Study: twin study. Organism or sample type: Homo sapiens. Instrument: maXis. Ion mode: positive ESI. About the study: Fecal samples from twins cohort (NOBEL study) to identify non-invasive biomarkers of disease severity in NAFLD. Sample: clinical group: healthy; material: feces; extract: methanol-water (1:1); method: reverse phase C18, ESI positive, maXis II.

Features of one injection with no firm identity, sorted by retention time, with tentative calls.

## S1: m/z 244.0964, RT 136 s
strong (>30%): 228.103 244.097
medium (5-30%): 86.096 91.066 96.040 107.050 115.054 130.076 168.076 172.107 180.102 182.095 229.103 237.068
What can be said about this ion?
Best ion formula, uncertain: C14H14NO3+. This scan alone may not settle the call.

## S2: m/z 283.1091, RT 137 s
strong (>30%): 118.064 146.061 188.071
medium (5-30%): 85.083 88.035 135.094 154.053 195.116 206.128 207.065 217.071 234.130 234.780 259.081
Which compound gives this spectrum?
Best ion formula, uncertain: C16H15N2O3+. This scan alone may not settle the call.

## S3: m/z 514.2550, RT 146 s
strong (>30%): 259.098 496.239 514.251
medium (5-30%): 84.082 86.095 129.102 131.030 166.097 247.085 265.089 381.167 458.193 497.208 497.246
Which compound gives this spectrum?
Precursor loses C4H8 to 458.193. By mass alone: 166.097 C8H12N3O+.
